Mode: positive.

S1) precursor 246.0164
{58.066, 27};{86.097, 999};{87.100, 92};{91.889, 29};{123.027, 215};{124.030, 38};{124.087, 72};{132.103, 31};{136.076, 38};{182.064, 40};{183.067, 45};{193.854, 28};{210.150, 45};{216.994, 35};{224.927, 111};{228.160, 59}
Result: Ion formula probably C10H9KNO4+. This ion alone may not settle the call. Much of the strong signal is not assigned to this ion. RT 118 s.

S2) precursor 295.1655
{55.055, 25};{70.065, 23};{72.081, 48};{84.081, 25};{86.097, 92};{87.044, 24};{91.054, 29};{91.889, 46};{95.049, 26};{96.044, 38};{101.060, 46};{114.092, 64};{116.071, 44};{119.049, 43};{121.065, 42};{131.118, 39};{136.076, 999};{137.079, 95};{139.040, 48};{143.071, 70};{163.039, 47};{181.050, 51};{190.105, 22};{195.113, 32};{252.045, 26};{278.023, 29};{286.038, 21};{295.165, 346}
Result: Likely H-Tyr-Leu-OH, CC(C)CC(NC(=O)C(N)Cc1ccc(O)cc1)C(=O)O or a close isomer (C15H22N2O4, [M+H]+). Class: Carboxylic acids and derivatives. RT 119 s.
Annotated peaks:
72.081 C4H10N+
86.097 C5H12N+
101.060 C5H9O2+
114.092 C6H12NO+
116.071 C5H10NO2+
119.049 C8H7O+
121.065 C8H9O+
136.076 C8H10NO+
139.040 C7H7O3+
143.071 C7H11O3+
163.039 C9H7O3+
181.050 C9H9O4+
295.165 C15H23N2O4+ (precursor)

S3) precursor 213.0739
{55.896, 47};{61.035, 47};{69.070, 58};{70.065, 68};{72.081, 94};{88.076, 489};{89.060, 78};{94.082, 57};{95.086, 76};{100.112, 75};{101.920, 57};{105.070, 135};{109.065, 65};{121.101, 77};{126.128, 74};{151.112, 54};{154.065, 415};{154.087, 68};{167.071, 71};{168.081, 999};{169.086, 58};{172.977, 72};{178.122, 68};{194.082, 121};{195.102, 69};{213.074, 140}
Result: Low-mass fragments fit 105.070 C8H9+, 95.086 C7H11+, 89.060 C4H9O2+, 70.065 C4H8N+, 69.070 C5H9+. Formula: undetermined. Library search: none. RT 122 s.

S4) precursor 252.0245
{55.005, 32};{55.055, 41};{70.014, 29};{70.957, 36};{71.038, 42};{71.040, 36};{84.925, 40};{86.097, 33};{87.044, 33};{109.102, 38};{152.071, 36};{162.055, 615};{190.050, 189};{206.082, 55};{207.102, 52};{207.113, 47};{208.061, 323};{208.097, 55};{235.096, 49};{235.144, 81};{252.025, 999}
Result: Formula: undetermined. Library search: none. RT 117 s.

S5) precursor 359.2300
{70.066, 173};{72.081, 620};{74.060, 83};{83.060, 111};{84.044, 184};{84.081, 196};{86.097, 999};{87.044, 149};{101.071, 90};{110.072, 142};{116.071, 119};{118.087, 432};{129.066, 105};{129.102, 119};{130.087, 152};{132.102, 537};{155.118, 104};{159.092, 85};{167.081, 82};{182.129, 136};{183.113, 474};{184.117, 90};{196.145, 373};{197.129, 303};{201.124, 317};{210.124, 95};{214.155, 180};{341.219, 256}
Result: Tentatively Gln-Val-Leu, CC(C)CC(NC(=O)C(NC(=O)C(N)CCC(N)=O)C(C)C)C(=O)O or a related isomer (C16H30N4O5, [M+H]+). RT 123 s.
Chance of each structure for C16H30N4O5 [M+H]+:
Gln-Val-Leu, CC(C)CC(NC(=O)C(NC(=O)C(N)CCC(N)=O)C(C)C)C(=O)O (0.33)
Gln-Val-Ile, CCC(C)C(NC(=O)C(NC(=O)C(N)CCC(N)=O)C(C)C)C(=O)O (0.12)
not listed (0.55)
Annotated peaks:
70.066 C4H8N+
72.081 C4H10N+
74.060 C3H8NO+
83.060 C4H7N2+
84.044 C4H6NO+
84.081 C5H10N+
86.097 C5H12N+
87.044 C4H7O2+
101.071 C4H9N2O+
110.072 C5H8N3+
116.071 C5H10NO2+
118.087 C5H12NO2+
129.066 C5H9N2O2+
129.102 C6H13N2O+
130.087 C6H12NO2+
132.102 C6H14NO2+
155.118 C8H15N2O+
159.092 C10H11N2+
167.081 C8H11N2O2+
182.129 C9H16N3O+
183.113 C9H15N2O2+
196.145 C10H18N3O+
197.129 C10H17N2O2+
201.124 C9H17N2O3+
210.124 C10H16N3O2+
214.155 C10H20N3O2+
341.219 C16H29N4O4+ (loss of H2O)

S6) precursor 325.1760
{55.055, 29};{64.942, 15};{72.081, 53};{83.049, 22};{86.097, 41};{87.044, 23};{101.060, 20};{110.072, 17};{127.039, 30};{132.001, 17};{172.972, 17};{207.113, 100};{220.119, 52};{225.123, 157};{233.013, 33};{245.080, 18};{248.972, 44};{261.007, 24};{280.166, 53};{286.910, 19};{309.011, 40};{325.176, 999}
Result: Ion formula probably C16H25N2O5+. This ion alone may not settle the call. RT 119 s.
Annotated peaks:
55.055 C4H7+
72.081 C4H10N+
83.049 C5H7O+
86.097 C5H12N+
87.044 C4H7O2+
101.060 C5H9O2+
127.039 C6H7O3+
207.113 C11H15N2O2+
220.119 C9H18NO5+
225.123 C11H17N2O3+
325.176 C16H25N2O5+ (precursor)

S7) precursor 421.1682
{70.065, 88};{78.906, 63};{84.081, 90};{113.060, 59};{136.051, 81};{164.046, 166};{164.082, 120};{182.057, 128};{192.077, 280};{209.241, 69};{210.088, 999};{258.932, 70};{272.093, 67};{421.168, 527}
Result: Ion formula probably C16H30NaO11+. This ion alone may not settle the call. RT 117 s.

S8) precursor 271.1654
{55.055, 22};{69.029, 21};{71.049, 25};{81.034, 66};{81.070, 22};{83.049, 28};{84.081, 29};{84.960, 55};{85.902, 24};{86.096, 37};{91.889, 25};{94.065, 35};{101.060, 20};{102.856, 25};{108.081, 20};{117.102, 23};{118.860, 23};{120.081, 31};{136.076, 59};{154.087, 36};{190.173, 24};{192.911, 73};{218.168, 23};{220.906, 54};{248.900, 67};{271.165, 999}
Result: Likely formula C13H22N2O4 ([M+H]+, ion C13H23N2O4+). A better scan would help confirm this. RT 122 s.
Annotated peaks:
55.055 C4H7+
71.049 C4H7O+
81.034 C5H5O+
81.070 C6H9+
83.049 C5H7O+
84.081 C5H10N+
86.096 C5H12N+
94.065 C6H8N+
101.060 C5H9O2+
108.081 C7H10N+
117.102 C5H13N2O+
120.081 C8H10N+
136.076 C8H10NO+
154.087 C8H12NO2+
271.165 C13H23N2O4+ (precursor)

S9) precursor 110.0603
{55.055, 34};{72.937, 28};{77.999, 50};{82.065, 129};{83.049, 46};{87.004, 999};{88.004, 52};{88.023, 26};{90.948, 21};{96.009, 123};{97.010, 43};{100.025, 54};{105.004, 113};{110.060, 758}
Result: Composition C6H8NO+; not identified further. A better scan would help confirm this. Much of the strong signal is not assigned to this ion. RT 123 s.

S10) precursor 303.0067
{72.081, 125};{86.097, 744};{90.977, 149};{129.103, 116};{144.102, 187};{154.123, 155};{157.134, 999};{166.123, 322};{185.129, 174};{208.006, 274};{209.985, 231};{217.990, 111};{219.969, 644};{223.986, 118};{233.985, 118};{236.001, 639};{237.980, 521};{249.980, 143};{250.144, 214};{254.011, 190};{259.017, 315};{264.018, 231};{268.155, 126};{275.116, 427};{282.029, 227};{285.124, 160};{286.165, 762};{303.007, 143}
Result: Precursor loses CO2 to 259.017. Low-mass fragments fit 86.097 C5H12N+, 72.081 C4H10N+. Formula: undetermined. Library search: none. RT 120 s.

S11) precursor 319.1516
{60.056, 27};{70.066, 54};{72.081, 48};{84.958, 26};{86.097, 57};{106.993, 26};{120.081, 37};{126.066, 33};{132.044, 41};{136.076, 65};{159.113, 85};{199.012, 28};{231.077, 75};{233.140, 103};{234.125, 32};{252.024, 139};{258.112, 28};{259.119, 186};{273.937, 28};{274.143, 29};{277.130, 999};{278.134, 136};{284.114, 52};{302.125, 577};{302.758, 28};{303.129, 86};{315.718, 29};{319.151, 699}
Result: Ion formula probably C14H19N6O3+. RT 121 s.
Annotated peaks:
70.066 C4H8N+
72.081 C4H10N+
86.097 C5H12N+
132.044 C8H6NO+
136.076 C8H10NO+
159.113 C7H15N2O2+
231.077 C12H11N2O3+ (loss of C2H8N4)
233.140 C12H17N4O+ (loss of C2H2N2O2)
259.119 C13H15N4O2+ (loss of CH4N2O)
277.130 C13H17N4O3+ (loss of CH2N2)
284.114 C14H14N5O2+ (loss of H2O + NH3)
302.125 C14H16N5O3+ (loss of NH3)
319.151 C14H19N6O3+ (precursor)

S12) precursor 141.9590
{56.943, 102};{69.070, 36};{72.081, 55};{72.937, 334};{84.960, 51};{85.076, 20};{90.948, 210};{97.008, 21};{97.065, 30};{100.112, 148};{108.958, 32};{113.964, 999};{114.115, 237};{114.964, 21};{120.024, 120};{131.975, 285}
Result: Reads as inorganic or metal-containing ion. RT 116 s.

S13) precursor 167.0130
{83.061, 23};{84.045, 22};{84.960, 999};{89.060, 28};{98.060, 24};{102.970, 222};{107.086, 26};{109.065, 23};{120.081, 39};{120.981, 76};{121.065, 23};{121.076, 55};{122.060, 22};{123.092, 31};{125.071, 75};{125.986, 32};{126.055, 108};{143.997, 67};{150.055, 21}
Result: Reads as calcium adduct ion (CaC5H7N2O2+). RT 119 s.

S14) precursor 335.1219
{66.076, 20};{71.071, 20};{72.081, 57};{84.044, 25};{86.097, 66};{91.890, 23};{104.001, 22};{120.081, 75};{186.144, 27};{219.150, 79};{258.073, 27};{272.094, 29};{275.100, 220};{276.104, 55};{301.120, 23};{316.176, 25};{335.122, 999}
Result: Ion formula probably C14H20N2NaO6+. This ion alone may not settle the call. RT 116 s.
Annotated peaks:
72.081 C4H10N+
84.044 C4H6NO+
86.097 C5H12N+
120.081 C8H10N+
258.073 C12H13NNaO4+ (loss of C2H7NO2)
275.100 C12H16N2NaO4+ (loss of C2H4O2)
335.122 C14H20N2NaO6+ (precursor)

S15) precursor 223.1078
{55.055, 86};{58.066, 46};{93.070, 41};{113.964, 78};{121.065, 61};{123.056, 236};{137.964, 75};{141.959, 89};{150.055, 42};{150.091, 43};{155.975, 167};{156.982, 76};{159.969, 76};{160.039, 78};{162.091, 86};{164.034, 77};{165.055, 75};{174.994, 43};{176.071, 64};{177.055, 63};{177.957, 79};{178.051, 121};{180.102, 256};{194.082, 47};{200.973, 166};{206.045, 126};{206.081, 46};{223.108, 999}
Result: Likely formula C11H15N2O3 ([M]+, ion C11H15N2O3+). RT 119 s.
Chance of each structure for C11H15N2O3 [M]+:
5-(3-carbamoylpyridin-1-ium-1-yl)pentanoic acid, NC(=O)c1ccc[n+](CCCCC(=O)O)c1 (0.51)
5-(4-carbamoylpyridin-1-ium-1-yl)pentanoic acid, NC(=O)c1cc[n+](CCCCC(=O)O)cc1 (0.06)
not listed (0.43)
Annotated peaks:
55.055 C4H7+
58.066 C3H8N+
93.070 C7H9+
121.065 C8H9O+
123.056 C6H7N2O+
150.055 C8H8NO2+ (loss of C3H7NO)
150.091 C9H12NO+ (loss of C2H3NO2)
160.039 C9H6NO2+ (loss of C2H9NO)
162.091 C10H12NO+ (loss of CH3NO2)
164.034 C8H6NO3+ (loss of C3H9N)
165.055 C9H9O3+ (loss of C2H6N2)
176.071 C10H10NO2+ (loss of CH5NO)
177.055 C10H9O3+ (loss of CH6N2)
178.051 C9H8NO3+ (loss of C2H7N)
180.102 C10H14NO2+ (loss of HNCO)
194.082 C10H12NO3+ (loss of CH3N)
206.081 C11H12NO3+ (loss of NH3)
223.108 C11H15N2O3+ (precursor)

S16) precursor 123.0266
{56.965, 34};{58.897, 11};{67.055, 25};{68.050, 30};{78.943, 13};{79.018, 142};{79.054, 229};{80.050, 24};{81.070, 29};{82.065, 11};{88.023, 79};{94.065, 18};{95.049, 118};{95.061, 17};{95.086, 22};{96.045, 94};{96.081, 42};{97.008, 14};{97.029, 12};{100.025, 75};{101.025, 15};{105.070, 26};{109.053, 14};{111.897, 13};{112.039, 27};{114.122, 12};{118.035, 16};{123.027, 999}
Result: Formula: undetermined. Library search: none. RT 122 s.

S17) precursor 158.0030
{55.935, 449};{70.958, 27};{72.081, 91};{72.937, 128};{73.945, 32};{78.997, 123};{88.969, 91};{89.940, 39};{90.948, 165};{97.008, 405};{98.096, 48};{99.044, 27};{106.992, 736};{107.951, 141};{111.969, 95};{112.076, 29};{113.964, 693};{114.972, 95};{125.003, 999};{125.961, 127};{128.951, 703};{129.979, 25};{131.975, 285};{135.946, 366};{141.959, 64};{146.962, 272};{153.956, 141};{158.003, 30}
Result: Reads as iron adduct ion (FeC5H10O2+). A better scan would help confirm this. RT 117 s.

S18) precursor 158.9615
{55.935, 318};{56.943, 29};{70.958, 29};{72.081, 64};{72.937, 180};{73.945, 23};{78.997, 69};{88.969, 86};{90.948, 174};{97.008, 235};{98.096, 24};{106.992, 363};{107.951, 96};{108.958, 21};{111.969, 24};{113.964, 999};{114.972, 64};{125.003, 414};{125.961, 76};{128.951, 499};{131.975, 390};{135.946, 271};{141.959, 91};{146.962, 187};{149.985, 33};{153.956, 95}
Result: Reads as inorganic or metal-containing ion. RT 121 s.

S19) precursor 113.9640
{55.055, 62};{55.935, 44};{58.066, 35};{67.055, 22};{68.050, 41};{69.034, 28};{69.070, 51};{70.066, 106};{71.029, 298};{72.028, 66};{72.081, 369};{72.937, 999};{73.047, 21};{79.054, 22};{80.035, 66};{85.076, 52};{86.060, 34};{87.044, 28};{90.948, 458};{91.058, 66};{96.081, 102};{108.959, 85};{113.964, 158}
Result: Reads as iron adduct ion (FeC2H4NO+). RT 123 s.

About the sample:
Species: Homo sapiens
Acquired on: Q Exactive
Preparation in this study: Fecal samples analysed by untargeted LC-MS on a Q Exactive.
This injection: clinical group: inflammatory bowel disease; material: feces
Dataset: IBD Stool Samples Metabolomics
